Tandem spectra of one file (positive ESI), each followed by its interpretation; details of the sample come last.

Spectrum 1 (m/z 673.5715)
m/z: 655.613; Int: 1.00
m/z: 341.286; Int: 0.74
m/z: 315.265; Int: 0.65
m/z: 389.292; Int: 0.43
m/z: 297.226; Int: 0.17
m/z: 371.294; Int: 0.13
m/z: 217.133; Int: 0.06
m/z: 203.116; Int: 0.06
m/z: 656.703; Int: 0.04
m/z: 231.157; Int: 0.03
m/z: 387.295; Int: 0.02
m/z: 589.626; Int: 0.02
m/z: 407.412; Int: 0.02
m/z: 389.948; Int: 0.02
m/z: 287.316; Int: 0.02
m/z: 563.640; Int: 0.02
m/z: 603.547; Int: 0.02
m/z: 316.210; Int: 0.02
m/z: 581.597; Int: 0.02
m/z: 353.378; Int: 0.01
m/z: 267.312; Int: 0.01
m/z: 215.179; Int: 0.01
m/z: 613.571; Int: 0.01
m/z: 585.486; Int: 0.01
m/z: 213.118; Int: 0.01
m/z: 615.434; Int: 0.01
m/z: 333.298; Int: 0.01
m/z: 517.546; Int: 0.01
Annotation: Ion formula C43H77O5+; adduct and structure open. A better scan would help confirm this. Elutes at 3677 s.

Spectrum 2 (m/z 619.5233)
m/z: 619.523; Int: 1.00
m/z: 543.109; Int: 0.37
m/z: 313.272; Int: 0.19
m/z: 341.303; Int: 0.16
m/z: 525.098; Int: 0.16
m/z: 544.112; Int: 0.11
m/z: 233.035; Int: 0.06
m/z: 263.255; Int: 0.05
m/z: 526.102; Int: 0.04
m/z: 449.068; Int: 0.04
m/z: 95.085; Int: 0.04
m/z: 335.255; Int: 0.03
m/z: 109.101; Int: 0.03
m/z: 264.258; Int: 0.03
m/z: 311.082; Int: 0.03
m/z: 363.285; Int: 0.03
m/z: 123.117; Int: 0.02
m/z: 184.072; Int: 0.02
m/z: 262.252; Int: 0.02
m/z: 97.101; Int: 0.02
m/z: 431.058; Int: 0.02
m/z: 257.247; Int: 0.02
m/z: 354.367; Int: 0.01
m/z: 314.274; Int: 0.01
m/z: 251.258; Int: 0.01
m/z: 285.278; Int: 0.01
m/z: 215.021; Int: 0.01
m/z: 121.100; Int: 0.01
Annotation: Ion formula C37H72NaO5+; adduct and structure open. Elutes at 3681 s.

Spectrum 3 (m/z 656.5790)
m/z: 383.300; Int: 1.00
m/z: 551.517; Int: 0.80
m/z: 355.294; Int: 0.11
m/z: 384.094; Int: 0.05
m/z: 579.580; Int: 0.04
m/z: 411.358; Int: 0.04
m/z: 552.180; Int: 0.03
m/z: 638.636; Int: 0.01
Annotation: Ion formula C39H78NO6+; adduct and structure open. A better scan would help confirm this. Estimated probability 0.98. Elutes at 3796 s.

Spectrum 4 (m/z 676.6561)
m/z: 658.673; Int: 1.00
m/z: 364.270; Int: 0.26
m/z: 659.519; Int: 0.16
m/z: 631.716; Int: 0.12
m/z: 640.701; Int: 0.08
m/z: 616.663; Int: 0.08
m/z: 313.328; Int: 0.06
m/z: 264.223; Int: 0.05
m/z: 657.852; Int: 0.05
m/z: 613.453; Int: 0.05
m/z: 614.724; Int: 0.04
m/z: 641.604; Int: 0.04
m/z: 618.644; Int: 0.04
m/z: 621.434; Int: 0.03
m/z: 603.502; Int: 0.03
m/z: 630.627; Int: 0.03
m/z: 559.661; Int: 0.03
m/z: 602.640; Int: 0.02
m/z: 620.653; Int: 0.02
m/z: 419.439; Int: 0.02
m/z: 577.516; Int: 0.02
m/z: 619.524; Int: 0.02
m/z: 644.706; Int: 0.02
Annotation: Best ion formula, uncertain: C44H86NO3+. A better scan would help confirm this. Elutes at 3861 s.

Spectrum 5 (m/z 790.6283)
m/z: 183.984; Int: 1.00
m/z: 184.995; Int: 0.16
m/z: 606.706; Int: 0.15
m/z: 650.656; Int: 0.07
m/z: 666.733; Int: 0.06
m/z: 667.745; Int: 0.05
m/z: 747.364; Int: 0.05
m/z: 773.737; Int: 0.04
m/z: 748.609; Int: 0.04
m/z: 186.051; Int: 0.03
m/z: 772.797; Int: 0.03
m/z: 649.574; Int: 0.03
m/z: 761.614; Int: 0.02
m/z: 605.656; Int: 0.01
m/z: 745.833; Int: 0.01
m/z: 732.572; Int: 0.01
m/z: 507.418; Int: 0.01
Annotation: Best ion formula, uncertain: C44H89NO8P+. Some main peaks are unassigned, so the spectrum may be mixed. Elutes at 3861 s.

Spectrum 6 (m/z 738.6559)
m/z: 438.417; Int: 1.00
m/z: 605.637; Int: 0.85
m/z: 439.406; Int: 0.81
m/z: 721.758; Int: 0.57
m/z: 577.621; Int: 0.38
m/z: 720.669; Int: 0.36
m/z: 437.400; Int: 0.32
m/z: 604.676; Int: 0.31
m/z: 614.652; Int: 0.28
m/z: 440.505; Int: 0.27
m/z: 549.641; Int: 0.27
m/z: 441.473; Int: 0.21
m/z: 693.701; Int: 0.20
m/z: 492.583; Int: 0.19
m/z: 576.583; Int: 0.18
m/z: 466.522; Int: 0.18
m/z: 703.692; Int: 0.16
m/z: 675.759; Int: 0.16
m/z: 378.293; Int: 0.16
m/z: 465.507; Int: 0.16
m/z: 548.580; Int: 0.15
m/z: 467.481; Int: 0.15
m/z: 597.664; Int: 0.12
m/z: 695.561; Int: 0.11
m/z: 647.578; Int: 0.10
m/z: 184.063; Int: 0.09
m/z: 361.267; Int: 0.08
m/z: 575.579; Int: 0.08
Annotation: Ion formula C45H88NO6+; adduct and structure open. A better scan would help confirm this. Elutes at 3902 s.

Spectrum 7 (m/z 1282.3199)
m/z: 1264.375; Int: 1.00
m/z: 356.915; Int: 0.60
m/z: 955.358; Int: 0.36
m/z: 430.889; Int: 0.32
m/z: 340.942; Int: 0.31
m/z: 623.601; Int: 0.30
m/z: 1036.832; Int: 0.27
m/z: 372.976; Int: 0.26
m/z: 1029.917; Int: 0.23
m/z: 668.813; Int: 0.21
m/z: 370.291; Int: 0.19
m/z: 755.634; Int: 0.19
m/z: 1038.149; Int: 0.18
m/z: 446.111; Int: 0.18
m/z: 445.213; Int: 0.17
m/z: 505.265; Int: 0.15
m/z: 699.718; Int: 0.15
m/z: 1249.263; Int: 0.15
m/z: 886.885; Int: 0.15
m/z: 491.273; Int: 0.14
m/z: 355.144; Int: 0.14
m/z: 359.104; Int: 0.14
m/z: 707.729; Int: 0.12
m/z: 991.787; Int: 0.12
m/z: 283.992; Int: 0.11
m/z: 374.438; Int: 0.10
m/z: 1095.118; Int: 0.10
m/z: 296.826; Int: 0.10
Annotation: Best ion formula, uncertain: C63H58Cl2N9O17+. Elutes at 3915 s.

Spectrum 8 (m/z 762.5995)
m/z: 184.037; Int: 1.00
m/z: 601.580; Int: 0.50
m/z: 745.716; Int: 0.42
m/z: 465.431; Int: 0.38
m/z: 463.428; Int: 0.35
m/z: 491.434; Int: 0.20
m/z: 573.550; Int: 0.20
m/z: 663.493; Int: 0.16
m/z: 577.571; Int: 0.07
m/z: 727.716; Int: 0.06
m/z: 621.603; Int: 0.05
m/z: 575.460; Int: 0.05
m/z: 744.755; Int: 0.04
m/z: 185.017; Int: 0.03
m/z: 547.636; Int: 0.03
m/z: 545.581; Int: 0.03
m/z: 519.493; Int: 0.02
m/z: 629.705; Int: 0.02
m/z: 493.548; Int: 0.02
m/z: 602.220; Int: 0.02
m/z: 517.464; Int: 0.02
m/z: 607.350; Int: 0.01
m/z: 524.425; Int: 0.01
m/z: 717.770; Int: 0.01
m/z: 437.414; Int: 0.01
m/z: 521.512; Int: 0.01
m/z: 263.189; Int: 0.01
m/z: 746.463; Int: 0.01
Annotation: Best ion formula, uncertain: C42H85NO8P+. A better scan would help confirm this. Estimated probability 0.63. Elutes at 3918 s.
Assigned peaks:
  184.037 = C4H11NO5P+
  465.431 = C30H57O3+
  663.493 = C36H72O8P+ (C6H13N lost)

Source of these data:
Organism: Mus musculus
MS platform: LTQ Orbitrap Velos
Preparation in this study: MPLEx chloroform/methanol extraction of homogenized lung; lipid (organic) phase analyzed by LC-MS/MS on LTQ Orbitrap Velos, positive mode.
Time: 4 days
Material: lung
Method: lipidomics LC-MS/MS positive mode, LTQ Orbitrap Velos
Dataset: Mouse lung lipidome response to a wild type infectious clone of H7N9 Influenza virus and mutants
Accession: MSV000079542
